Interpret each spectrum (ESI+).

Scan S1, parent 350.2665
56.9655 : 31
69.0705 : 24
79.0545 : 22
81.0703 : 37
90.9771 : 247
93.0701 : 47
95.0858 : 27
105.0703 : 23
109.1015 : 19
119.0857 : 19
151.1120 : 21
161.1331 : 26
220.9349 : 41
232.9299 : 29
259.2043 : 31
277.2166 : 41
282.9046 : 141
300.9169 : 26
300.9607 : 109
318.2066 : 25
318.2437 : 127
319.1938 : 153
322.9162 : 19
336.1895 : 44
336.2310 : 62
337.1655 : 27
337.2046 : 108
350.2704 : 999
Small ions: 119.0857 C9H11+, 109.1015 C8H13+, 105.0703 C8H9+, 95.0858 C7H11+, 93.0701 C7H9+, 81.0703 C6H9+, 79.0545 C6H7+, 69.0705 C5H9+. The spectrum may be mixed. RT 7.6 min. CE 40.

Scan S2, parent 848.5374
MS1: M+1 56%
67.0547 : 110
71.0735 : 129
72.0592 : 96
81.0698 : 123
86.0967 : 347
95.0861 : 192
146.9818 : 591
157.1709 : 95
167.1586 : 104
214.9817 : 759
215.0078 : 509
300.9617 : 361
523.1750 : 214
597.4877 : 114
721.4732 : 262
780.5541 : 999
Small ions: 157.1709 C9H21N2+, 95.0861 C7H11+, 86.0967 C5H12N+, 81.0698 C6H9+, 67.0547 C5H7+. Possible markers: 86.0967 (leucine or isoleucine immonium). RT 7.6 min. CE 40.

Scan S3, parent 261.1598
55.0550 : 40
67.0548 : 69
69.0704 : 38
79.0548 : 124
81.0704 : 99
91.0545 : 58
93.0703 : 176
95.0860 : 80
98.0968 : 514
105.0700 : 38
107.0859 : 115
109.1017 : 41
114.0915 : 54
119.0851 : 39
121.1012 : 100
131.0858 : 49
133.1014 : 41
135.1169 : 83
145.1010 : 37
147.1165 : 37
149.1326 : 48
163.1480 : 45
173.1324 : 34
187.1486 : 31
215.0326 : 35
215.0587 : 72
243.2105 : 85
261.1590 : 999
Likely formula C15H20N2O2 ([M+H]+, ion C15H21N2O2+). Estimated probability 0.77. The spectrum may be mixed. RT 7.6 min. CE 40.
Peak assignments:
261.1590 = C15H21N2O2+ (precursor)
187.1486 = C14H19+ (CH2N2O2 lost)
173.1324 = C13H17+ (C2H4N2O2 lost)
163.1480 = C12H19+ (C3H2N2O2 lost)
149.1326 = C11H17+
147.1165 = C11H15+
145.1010 = C11H13+
135.1169 = C10H15+
133.1014 = C10H13+
131.0858 = C10H11+
121.1012 = C9H13+
119.0851 = C9H11+
114.0915 = C6H12NO+
109.1017 = C8H13+
107.0859 = C8H11+
105.0700 = C8H9+
98.0968 = C6H12N+
95.0860 = C7H11+
93.0703 = C7H9+
91.0545 = C7H7+
81.0704 = C6H9+
79.0548 = C6H7+
69.0704 = C5H9+
67.0548 = C5H7+
55.0550 = C4H7+

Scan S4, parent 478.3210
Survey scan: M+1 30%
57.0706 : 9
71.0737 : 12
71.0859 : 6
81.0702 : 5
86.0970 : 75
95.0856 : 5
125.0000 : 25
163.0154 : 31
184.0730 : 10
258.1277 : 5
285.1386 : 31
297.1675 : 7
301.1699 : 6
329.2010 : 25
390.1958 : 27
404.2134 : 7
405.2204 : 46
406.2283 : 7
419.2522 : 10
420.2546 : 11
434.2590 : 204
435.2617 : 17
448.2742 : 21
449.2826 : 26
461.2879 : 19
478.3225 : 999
Tentatively CCN=C1C=CC(=C(c2ccc(N(CC)CC)cc2)c2ccc(N(CC)CC)cc2)c2ccccc21 (C33H39N3, [M+H]+). Estimated probability 0.69. RT 7.5 min. CE 40.
Peak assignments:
478.3225 = C33H40N3+ (precursor)
449.2826 = C31H35N3+•
448.2742 = C31H34N3+ (C2H6 lost)
434.2590 = C30H32N3+ (C3H8 lost)
329.2010 = C23H25N2+
285.1386 = C20H17N2+
86.0970 = C5H12N+
57.0706 = C4H9+
Chance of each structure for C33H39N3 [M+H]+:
CCN=C1C=CC(=C(c2ccc(N(CC)CC)cc2)c2ccc(N(CC)CC)cc2)c2ccccc21, p=0.69
not listed, p=0.31

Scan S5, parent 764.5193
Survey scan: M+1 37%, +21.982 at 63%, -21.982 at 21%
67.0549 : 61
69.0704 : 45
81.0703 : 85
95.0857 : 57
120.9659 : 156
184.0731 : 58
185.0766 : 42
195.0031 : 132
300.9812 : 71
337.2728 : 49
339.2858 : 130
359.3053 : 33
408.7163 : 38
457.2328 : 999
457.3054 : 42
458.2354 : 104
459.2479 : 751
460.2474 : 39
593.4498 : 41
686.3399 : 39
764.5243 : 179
Small ions: 95.0857 C7H11+, 81.0703 C6H9+, 67.0549 C5H7+. RT 7.6 min. CE 40.

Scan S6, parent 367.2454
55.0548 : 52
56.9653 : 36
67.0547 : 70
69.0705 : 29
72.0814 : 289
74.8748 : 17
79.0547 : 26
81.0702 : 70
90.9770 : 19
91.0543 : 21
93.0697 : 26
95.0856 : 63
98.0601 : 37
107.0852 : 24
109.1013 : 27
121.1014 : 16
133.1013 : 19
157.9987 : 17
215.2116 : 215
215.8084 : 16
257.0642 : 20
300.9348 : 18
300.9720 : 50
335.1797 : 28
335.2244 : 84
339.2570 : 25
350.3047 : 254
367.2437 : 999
Small ions: 133.1013 C10H13+, 121.1014 C9H13+, 109.1013 C8H13+, 107.0852 C8H11+, 95.0856 C7H11+, 93.0697 C7H9+, 91.0543 C7H7+, 81.0702 C6H9+, 79.0547 C6H7+, 72.0814 C4H10N+, 69.0705 C5H9+, 67.0547 C5H7+, 55.0548 C4H7+. The spectrum may be mixed. RT 7.6 min. CE 40.

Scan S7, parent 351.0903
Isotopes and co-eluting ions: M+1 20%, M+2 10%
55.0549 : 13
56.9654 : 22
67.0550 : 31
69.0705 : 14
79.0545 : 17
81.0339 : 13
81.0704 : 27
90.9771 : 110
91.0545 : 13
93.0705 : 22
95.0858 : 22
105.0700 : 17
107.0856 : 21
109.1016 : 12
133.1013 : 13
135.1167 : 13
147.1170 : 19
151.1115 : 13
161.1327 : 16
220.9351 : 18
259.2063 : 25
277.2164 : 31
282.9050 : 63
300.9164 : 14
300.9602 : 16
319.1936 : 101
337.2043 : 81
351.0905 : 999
Small ions: 161.1327 C12H17+, 147.1170 C11H15+, 135.1167 C10H15+, 133.1013 C10H13+, 109.1016 C8H13+, 107.0856 C8H11+, 105.0700 C8H9+, 95.0858 C7H11+, 93.0705 C7H9+, 91.0545 C7H7+, 81.0704 C6H9+, 81.0339 C5H5O+, 79.0545 C6H7+, 69.0705 C5H9+, 67.0550 C5H7+, 55.0549 C4H7+. RT 7.6 min. CE 40.

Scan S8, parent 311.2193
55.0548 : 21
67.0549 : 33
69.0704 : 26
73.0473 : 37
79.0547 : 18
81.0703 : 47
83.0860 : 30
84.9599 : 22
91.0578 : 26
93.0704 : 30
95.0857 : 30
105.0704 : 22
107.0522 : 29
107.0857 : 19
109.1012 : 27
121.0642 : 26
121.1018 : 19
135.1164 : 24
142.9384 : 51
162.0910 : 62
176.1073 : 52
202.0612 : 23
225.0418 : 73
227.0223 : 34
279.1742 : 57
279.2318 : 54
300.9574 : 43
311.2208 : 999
Ion formula probably C16H32NaO4+. The spectrum may be mixed. RT 7.6 min. CE 40.

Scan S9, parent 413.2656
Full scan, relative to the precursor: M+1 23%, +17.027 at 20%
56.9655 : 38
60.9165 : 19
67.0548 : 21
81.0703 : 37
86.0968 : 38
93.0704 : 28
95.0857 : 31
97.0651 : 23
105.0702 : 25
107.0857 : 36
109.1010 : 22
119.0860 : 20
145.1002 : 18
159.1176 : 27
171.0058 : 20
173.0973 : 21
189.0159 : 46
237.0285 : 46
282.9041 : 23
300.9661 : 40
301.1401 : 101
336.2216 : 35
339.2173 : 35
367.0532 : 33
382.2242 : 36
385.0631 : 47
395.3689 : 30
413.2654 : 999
Losses from the precursor: CH5N to 382.2242. Small ions: 159.1176 C12H15+, 119.0860 C9H11+, 109.1010 C8H13+, 107.0857 C8H11+, 105.0702 C8H9+, 97.0651 C6H9O+, 95.0857 C7H11+, 93.0704 C7H9+, 86.0968 C5H12N+, 81.0703 C6H9+, 67.0548 C5H7+. Possible markers: 86.0968 (leucine or isoleucine immonium). RT 7.6 min. CE 40.

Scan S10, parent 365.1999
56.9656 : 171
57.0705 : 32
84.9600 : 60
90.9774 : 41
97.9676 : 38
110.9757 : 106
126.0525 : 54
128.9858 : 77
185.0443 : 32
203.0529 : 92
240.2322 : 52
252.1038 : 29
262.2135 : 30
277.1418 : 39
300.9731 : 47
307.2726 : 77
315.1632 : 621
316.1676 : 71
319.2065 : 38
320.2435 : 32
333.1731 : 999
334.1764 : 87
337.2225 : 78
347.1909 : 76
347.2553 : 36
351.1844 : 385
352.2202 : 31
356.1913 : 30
Ranked ion formulas (unconfirmed): C17H33O6S+ (51% of fragment height). The spectrum may be mixed. RT 7.5 min. CE 40.

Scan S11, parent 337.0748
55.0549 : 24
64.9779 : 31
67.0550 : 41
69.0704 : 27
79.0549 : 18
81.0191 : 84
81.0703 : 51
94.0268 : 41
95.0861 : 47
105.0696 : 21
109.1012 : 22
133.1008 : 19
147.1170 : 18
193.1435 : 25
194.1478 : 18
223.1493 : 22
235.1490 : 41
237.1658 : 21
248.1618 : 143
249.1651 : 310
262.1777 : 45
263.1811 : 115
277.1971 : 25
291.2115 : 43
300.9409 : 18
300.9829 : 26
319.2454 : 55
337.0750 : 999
Small ions: 147.1170 C11H15+, 133.1008 C10H13+, 109.1012 C8H13+, 105.0696 C8H9+, 95.0861 C7H11+, 81.0703 C6H9+, 79.0549 C6H7+, 69.0704 C5H9+, 67.0550 C5H7+, 55.0549 C4H7+. The spectrum may be mixed. RT 7.5 min. CE 40.

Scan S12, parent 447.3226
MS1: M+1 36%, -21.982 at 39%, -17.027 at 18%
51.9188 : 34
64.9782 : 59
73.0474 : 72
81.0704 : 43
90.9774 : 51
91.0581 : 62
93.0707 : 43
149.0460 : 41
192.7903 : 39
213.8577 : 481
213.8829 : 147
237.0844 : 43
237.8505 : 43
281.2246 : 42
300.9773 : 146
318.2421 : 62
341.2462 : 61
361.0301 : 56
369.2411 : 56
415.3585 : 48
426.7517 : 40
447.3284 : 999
Small ions: 149.0460 C6H5N4O+, 93.0707 C7H9+, 81.0704 C6H9+. RT 7.6 min. CE 40.

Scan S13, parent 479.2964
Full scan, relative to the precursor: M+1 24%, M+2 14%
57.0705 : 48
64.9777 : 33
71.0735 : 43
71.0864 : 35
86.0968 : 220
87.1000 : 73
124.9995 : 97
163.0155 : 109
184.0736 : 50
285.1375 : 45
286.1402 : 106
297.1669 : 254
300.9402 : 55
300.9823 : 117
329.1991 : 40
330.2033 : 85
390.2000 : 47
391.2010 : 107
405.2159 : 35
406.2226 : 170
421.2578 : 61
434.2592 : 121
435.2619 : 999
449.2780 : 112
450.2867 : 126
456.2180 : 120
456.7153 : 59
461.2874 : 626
Losses from the precursor: H2O to 461.2874. Small ions: 86.0968 C5H12N+. RT 7.6 min. CE 40.

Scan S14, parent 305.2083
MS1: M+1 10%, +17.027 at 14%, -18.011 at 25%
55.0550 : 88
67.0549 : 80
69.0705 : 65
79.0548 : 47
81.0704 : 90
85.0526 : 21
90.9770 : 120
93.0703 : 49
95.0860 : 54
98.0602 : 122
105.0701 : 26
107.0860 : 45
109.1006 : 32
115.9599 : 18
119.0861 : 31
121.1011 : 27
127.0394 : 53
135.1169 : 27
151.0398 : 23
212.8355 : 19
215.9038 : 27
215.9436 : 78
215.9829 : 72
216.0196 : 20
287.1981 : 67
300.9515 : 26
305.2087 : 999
Losses from the precursor: H2O to 287.1981. Small ions: 135.1169 C10H15+, 127.0394 C6H7O3+, 121.1011 C9H13+, 107.0860 C8H11+, 105.0701 C8H9+, 98.0602 C5H8NO+, 95.0860 C7H11+, 93.0703 C7H9+, 81.0704 C6H9+, 79.0548 C6H7+, 69.0705 C5H9+, 67.0549 C5H7+, 55.0550 C4H7+. RT 7.6 min. CE 40.

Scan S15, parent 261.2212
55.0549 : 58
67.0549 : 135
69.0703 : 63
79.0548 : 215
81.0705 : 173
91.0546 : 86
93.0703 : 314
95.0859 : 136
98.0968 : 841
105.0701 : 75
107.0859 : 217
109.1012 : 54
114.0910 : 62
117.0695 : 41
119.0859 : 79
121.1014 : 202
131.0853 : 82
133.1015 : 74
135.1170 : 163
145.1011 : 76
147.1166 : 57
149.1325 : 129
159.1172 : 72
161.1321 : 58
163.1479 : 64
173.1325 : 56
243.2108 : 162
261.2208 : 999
The ion is C18H29O+. Estimated probability 1.00. The spectrum may be mixed. RT 7.6 min. CE 40.
Peak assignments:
261.2208 = C18H29O+ (precursor)
243.2108 = C18H27+ (H2O lost)
173.1325 = C13H17+ (C5H12O lost)
163.1479 = C12H19+ (C6H10O lost)
161.1321 = C12H17+
159.1172 = C12H15+
149.1325 = C11H17+
147.1166 = C11H15+
145.1011 = C11H13+
135.1170 = C10H15+
133.1015 = C10H13+
131.0853 = C10H11+
121.1014 = C9H13+
119.0859 = C9H11+
117.0695 = C9H9+
109.1012 = C8H13+
107.0859 = C8H11+
105.0701 = C8H9+
95.0859 = C7H11+
93.0703 = C7H9+
91.0546 = C7H7+
81.0705 = C6H9+
79.0548 = C6H7+
69.0703 = C5H9+
67.0549 = C5H7+
55.0549 = C4H7+

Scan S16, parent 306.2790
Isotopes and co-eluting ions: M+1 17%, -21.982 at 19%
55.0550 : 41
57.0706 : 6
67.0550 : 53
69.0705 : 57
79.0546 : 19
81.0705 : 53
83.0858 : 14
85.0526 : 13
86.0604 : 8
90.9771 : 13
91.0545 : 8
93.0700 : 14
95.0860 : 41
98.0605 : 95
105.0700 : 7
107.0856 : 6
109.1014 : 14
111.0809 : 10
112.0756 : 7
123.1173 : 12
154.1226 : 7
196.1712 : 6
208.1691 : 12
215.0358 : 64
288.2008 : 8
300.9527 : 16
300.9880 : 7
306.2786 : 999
Likely formula C20H35NO ([M+H]+, ion C20H36NO+). Estimated probability 0.71. RT 7.5 min. CE 40.
Peak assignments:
306.2786 = C20H36NO+ (precursor)
208.1691 = C13H22NO+ (C7H14 lost)
154.1226 = C9H16NO+
123.1173 = C9H15+
112.0756 = C6H10NO+
111.0809 = C7H11O+
109.1014 = C8H13+
107.0856 = C8H11+
105.0700 = C8H9+
98.0605 = C5H8NO+
95.0860 = C7H11+
93.0700 = C7H9+
91.0545 = C7H7+
86.0604 = C4H8NO+
83.0858 = C6H11+
81.0705 = C6H9+
79.0546 = C6H7+
69.0705 = C5H9+
67.0550 = C5H7+
57.0706 = C4H9+
55.0550 = C4H7+
Chance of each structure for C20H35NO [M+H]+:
2-[(8Z,11Z)-heptadeca-8,11-dienyl]-4,5-dihydro-1,3-oxazole, CCCCCC=CCC=CCCCCCCCC1=NCCO1, p=0.30
not listed, p=0.70

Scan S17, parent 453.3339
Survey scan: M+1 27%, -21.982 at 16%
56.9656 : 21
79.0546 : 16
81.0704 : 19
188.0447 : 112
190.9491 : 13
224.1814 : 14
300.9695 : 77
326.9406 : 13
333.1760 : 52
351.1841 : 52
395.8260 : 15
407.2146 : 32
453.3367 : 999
Small ions: 81.0704 C6H9+, 79.0546 C6H7+. RT 7.6 min. CE 40.

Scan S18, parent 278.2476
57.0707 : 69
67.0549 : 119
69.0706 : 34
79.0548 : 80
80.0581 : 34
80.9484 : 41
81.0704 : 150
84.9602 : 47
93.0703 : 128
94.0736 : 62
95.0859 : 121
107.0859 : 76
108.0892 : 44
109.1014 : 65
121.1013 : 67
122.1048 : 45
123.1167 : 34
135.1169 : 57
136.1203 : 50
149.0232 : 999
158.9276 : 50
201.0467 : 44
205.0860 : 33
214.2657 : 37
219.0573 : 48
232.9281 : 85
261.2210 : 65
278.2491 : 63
Ion formula probably C18H32NO+. Some main peaks are unassigned, so the spectrum may be mixed. The spectrum may be mixed. RT 7.6 min. CE 40.

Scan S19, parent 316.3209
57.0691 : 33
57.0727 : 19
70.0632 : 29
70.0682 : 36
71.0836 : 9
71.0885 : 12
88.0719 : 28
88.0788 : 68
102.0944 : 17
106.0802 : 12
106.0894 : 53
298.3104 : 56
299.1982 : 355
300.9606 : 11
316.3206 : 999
The ion is C19H42NO2+. This scan alone may not settle the call. The spectrum may be mixed. RT 7.6 min. CE 40.

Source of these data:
Organism or sample type: Triticum aestivum
Mass spectrometer: Thermo Q Exactive HF-X Orbitrap
Sample: strain: Zhoumai 22; material: grain; method: positive polarity, C18; extract: 80% methanol; chromatography: Reversed phase; Thermo Hypersil GOLD C18 (100 x 2.1mm, 1.9um); sample source: wheat grains
Dataset: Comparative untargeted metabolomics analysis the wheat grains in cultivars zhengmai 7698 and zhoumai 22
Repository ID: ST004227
